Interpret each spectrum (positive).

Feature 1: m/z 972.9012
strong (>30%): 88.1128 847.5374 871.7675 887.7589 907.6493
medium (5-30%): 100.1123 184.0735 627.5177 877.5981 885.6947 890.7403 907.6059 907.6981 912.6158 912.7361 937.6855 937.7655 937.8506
Tentative composition C62H118NO6+. This scan alone may not settle the call. Elutes at 641 s.

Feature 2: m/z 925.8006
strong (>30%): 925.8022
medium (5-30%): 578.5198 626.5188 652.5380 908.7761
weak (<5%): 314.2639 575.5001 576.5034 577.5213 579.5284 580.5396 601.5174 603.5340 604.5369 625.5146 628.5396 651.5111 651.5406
Precursor loses NH3 to 908.7761. The ion is C59H106NO6+. Likely class: Glycerolipids. What was isolated is the M+1 isotope of that ion. (p = 0.94). Elutes at 619 s.

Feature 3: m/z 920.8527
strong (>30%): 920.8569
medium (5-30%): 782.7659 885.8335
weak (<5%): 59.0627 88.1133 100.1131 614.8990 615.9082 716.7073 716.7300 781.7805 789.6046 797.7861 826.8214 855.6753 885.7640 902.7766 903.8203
Small ions: 100.1131 C6H14N+, 88.1133 C5H14N+. Elutes at 637 s.

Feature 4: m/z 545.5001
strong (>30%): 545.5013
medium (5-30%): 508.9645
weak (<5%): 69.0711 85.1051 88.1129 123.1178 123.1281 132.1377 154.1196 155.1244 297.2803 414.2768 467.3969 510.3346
Small ions: 132.1377 C7H18NO+, 123.1178 C9H15+, 88.1129 C5H14N+. Elutes at 621 s.

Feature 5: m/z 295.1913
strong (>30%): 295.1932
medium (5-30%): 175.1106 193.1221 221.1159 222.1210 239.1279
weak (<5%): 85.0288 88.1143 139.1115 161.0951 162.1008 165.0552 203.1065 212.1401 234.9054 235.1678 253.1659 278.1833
Precursor loses C4H8 to 239.1279. Small ions: 85.0288 C4H5O2+. Elutes at 694 s.

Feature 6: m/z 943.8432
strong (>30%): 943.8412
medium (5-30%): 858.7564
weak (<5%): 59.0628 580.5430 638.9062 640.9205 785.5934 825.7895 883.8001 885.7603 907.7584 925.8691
Tentative composition C59H111N2O6+. This ion alone may not settle the call. (p = 0.71). Elutes at 640 s.

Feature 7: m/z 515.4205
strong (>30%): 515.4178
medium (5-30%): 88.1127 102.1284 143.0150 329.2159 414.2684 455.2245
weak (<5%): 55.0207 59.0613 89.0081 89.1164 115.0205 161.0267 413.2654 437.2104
Small ions: 102.1284 C6H16N+, 88.1127 C5H14N+. Elutes at 739 s.

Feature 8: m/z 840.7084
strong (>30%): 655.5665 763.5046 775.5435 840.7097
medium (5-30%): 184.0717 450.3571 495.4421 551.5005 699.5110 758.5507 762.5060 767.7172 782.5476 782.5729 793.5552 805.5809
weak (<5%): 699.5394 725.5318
The ion is C53H94NO6+. This scan alone may not settle the call. Elutes at 587 s.

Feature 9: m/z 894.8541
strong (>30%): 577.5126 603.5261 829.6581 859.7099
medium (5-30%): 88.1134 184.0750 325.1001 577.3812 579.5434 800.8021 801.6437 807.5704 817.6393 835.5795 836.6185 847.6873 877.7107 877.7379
Tentative composition C56H112NO6+. This scan alone may not settle the call. Elutes at 635 s.

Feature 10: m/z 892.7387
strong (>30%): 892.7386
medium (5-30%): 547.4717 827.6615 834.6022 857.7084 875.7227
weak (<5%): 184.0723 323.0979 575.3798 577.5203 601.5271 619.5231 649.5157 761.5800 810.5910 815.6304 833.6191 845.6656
Likely formula C57H94O6 ([M+NH4]+, ion C57H98NO6+). Elutes at 592 s.

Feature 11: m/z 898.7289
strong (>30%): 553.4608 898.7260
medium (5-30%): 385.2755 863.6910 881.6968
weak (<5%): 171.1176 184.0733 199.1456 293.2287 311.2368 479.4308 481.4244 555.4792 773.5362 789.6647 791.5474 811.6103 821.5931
Precursor loses H2O + NH3 to 863.6910. Tentative composition C59H96NO5+. Elutes at 557 s.

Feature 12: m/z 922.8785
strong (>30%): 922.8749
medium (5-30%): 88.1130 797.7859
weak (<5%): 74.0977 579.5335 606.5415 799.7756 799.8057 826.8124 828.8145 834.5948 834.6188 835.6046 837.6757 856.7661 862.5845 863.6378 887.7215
Assigned ions: 828.8145 C55H106NO3+, 799.7756 C50H103O6+, 579.5335 C37H71O4+. Tentative composition C58H116NO6+. Likely class: Glycerolipids. (p = 0.83). Elutes at 648 s.

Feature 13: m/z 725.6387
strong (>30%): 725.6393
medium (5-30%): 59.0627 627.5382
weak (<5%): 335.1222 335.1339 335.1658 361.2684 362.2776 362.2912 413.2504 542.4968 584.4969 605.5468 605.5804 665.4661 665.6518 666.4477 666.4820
The ion is C43H85N2O6+. This ion alone may not settle the call. Elutes at 547 s.

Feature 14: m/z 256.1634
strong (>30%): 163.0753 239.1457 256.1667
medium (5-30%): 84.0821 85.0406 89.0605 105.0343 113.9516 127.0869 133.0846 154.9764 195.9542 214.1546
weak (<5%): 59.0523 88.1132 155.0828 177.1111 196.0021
Fragment formulas: 163.0753 C10H11O2+, 127.0869 C6H11N2O+. Tentative composition C12H22N3O3+. Elutes at 736 s.

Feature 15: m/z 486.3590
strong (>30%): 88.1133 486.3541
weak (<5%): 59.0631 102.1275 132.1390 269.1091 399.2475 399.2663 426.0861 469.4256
Small ions: 102.1275 C6H16N+, 88.1133 C5H14N+. Candidate ion formulas, none certain: C30H48NO4+ (54% of fragment height). Elutes at 706 s.

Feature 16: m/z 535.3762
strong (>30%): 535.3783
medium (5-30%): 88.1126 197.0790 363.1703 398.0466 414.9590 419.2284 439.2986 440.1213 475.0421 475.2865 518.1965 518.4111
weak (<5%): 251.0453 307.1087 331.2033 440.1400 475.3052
Small ions: 88.1126 C5H14N+. Elutes at 570 s.

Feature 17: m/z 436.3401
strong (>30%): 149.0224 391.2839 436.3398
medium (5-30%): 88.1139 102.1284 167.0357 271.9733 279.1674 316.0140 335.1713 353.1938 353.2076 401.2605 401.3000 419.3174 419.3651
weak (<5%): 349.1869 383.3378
Precursor loses C2H7N to 391.2839. Tentative composition C26H46NO4+. This scan alone may not settle the call. (p = 0.82). Elutes at 695 s.
Possible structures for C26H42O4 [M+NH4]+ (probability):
  Diisononyl phthalate, CC(C)CCCCCCOC(=O)c1ccccc1C(=O)OCCCCCCC(C)C: 20%
  Octyl decyl phthalate, CCCCCCCCCCOC(=O)c1ccccc1C(=O)OCCCCCCCC: 4%
  Dinonyl phthalate, CCCCCCCCCOC(=O)c1ccccc1C(=O)OCCCCCCCCC: 3%
  2-octadecoxycarbonylbenzoic acid, CCCCCCCCCCCCCCCCCCOC(=O)c1ccccc1C(=O)O: 3%
  something else: 70%

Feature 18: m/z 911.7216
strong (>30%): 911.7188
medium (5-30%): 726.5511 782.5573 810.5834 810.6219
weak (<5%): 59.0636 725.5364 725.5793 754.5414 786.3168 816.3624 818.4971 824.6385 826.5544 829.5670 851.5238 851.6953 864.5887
Tentative composition C52H100N2O8P+. This ion alone may not settle the call. Elutes at 538 s.

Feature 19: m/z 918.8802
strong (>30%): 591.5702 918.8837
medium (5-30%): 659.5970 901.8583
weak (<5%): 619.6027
Likely formula C59H112O5 ([M+NH4]+, ion C59H116NO5+). Likely class: Glycerolipids. (p = 1.00). Elutes at 683 s.

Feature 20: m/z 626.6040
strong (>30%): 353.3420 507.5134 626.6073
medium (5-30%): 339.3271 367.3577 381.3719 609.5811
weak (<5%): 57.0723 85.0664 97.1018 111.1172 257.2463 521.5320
Candidate ion formulas, none certain: C39H80NO4+ (94% of fragment height). If right, neutral C39H76O4, [M+NH4]+. Assuming C39H80NO4+: peaks explained: 507.5134 C34H67O2+, 381.3719 C25H49O2+, 367.3577 C24H47O2+, 353.3420 C23H45O2+. Elutes at 578 s.

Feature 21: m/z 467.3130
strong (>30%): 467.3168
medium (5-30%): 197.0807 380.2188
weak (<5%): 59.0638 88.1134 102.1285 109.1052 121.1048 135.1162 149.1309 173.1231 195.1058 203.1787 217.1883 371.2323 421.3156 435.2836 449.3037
Precursor loses H2O to 449.3037. Small ions: 102.1285 C6H16N+. Candidate ion formulas, none certain: C25H43N2O6+ (59% of fragment height). Elutes at 570 s.

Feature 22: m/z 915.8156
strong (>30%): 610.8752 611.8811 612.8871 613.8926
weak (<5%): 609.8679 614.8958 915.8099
Tentative composition C57H107N2O6+. This ion alone may not settle the call. Some main peaks are unassigned, so the spectrum may be mixed. Elutes at 624 s.

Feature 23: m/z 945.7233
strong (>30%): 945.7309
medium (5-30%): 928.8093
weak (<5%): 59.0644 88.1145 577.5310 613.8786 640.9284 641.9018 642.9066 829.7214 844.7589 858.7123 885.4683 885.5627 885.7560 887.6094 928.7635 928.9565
Tentative composition C59H102KO6+. This ion alone may not settle the call. Elutes at 633 s.

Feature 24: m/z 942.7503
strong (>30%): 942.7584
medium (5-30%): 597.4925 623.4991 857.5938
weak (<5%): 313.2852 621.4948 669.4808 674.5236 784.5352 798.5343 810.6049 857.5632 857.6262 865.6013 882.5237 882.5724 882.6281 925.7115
The ion is C61H100NO6+. Elutes at 594 s.

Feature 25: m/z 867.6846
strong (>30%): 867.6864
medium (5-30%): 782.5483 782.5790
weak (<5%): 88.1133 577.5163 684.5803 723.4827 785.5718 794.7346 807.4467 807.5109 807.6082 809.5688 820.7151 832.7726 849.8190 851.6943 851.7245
The ion is C53H96KO6+. This ion alone may not settle the call. Elutes at 611 s.

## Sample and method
Species: Mus musculus
Study design: Lipidomics of plasma, kidney, sciatic nerve and retina from control (db/m) and diabetic (db/db) mice. The study compares diabetic with control animals within each tissue to look at microvascular complications.
Sample: enos background: +/+; material: retina; genotype: db/m; health: control
Dataset: Metabolomics Workbench ST000672 - GNPS - Diabetic Microvascular Plasma/Tissue Comparison (part II)
